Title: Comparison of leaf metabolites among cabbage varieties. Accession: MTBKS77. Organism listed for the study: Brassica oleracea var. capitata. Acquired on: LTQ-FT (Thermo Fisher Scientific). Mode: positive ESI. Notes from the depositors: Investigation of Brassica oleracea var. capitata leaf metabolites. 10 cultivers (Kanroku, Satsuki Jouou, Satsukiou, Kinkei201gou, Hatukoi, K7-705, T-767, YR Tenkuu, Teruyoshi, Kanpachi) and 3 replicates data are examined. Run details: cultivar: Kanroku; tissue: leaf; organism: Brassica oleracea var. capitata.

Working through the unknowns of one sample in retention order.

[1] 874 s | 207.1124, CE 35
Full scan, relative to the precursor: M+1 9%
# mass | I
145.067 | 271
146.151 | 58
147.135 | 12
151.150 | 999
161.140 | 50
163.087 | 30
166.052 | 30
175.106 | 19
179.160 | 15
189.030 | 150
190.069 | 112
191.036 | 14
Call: Ion formula probably C11H15N2O2+. Another ion of the same compound would help confirm this. Some main peaks are unassigned, so the spectrum may be mixed.

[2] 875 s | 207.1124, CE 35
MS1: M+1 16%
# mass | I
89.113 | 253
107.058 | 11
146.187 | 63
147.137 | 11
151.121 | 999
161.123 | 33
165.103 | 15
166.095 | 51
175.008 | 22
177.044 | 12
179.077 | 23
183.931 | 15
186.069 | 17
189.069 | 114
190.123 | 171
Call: Ion formula probably C11H15N2O2+. Another ion of the same compound would help confirm this. Some main peaks are unassigned, so the spectrum may be mixed.

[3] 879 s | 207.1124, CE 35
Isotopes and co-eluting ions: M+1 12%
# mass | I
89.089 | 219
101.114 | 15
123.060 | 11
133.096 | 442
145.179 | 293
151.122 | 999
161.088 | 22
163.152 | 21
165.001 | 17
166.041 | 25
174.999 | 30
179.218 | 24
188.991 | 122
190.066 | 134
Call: Ion formula probably C11H15N2O2+. Another ion of the same compound would help confirm this.

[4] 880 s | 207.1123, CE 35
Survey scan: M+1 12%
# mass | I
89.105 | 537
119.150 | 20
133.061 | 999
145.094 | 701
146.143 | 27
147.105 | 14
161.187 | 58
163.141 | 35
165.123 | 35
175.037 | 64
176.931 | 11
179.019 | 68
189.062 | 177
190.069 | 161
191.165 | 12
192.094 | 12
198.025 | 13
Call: Ion formula probably C11H15N2O2+. Another ion of the same compound would help confirm this. Some main peaks are unassigned, so the spectrum may be mixed.

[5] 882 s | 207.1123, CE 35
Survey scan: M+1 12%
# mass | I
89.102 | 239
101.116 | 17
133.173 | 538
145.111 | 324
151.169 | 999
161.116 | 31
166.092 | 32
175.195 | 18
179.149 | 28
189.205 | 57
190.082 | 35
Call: Ion formula probably C11H15N2O2+. Another ion of the same compound would help confirm this. Some main peaks are unassigned, so the spectrum may be mixed.

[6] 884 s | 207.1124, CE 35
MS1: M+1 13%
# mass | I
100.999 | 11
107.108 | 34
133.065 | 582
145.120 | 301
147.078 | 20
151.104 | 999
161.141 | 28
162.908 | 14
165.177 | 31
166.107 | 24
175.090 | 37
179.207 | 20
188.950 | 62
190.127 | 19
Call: Ion formula probably C11H15N2O2+. Another ion of the same compound would help confirm this. Some main peaks are unassigned, so the spectrum may be mixed.

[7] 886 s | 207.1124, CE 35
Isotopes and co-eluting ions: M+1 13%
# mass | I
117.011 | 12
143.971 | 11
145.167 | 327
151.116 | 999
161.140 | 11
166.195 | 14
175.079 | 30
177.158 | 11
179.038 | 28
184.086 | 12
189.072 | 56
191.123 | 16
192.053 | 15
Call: Ion formula probably C11H15N2O2+. Another ion of the same compound would help confirm this. Some main peaks are unassigned, so the spectrum may be mixed.

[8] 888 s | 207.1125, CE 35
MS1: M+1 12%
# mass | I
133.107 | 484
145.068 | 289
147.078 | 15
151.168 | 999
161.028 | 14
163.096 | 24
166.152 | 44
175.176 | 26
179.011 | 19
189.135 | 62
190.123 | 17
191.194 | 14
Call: Ion formula probably C11H15N2O2+. Another ion of the same compound would help confirm this. Some main peaks are unassigned, so the spectrum may be mixed.
